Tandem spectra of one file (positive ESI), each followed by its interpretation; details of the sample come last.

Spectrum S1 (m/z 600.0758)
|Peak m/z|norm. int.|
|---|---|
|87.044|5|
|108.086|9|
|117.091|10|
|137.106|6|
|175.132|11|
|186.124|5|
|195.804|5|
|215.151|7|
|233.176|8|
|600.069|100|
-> By mass alone: 137.106 C8H13N2+, 117.091 C6H13O2+, 87.044 C4H7O2+. Retention 8.5 min.

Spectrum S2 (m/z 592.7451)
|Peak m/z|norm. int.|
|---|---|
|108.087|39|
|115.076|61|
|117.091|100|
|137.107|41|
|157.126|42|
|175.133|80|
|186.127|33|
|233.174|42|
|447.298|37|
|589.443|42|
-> By mass alone: 137.107 C8H13N2+, 117.091 C6H13O2+. Retention 8.5 min.

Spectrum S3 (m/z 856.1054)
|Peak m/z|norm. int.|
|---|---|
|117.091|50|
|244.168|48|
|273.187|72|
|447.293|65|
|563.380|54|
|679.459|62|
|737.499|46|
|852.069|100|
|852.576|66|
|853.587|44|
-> By mass alone: 117.091 C6H13O2+. Retention 8.5 min.

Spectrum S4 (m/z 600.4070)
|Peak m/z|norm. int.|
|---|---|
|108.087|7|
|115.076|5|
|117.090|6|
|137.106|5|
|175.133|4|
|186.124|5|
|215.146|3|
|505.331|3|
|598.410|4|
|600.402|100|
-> By mass alone: 137.106 C8H13N2+, 115.076 C6H11O2+. Retention 8.5 min.

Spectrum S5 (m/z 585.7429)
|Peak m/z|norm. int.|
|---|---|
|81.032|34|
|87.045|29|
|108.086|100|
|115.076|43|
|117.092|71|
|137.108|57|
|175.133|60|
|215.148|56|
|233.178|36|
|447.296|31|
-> No confident match or formula. Retention 8.5 min.

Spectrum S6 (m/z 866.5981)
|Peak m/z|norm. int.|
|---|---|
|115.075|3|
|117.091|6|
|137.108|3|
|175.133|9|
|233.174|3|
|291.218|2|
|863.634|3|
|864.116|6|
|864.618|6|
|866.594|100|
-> By mass alone: 137.108 C8H13N2+, 117.091 C6H13O2+, 115.075 C6H11O2+. Retention 8.5 min.

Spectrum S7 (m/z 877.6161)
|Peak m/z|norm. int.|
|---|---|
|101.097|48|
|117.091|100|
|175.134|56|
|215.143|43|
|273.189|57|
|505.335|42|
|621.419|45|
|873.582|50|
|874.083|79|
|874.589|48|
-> By mass alone: 117.091 C6H13O2+. Retention 8.5 min.

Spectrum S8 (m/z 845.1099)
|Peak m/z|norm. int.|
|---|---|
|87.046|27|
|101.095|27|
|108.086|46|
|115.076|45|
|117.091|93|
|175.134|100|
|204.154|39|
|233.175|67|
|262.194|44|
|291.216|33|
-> By mass alone: 117.091 C6H13O2+. Retention 8.6 min.

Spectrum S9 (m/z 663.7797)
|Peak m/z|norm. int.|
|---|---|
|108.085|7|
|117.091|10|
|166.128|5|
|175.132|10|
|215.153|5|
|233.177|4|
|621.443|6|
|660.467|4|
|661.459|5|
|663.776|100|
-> By mass alone: 117.091 C6H13O2+. Retention 8.6 min.

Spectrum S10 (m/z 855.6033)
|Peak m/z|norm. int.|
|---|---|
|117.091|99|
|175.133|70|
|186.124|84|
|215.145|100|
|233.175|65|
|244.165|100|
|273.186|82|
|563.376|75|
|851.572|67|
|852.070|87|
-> By mass alone: 117.091 C6H13O2+. Retention 8.6 min.

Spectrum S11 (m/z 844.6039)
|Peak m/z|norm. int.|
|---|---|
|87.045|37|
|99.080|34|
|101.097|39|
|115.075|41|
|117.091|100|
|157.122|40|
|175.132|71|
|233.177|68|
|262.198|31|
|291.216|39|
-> By mass alone: 157.122 C9H17O2+, 117.091 C6H13O2+, 115.075 C6H11O2+, 99.080 C6H11O+. Retention 8.6 min.

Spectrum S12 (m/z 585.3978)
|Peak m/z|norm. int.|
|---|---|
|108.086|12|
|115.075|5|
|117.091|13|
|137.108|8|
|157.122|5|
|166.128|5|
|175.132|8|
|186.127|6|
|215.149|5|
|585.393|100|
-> By mass alone: 157.122 C9H17O2+, 115.075 C6H11O2+. Retention 8.6 min.

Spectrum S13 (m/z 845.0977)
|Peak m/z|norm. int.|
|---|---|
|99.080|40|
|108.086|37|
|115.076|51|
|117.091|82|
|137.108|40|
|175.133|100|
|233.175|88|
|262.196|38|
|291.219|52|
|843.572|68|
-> By mass alone: 117.091 C6H13O2+, 99.080 C6H11O+. Retention 8.6 min.

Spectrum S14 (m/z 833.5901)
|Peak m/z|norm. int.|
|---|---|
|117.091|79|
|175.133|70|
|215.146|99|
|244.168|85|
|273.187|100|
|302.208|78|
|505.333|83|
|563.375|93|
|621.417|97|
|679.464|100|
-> By mass alone: 117.091 C6H13O2+. Retention 8.6 min.

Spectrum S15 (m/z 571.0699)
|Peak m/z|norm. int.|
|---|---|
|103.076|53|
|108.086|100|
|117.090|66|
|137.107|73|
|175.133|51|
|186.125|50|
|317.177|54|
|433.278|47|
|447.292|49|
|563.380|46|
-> By mass alone: 137.107 C8H13N2+. Retention 8.6 min.
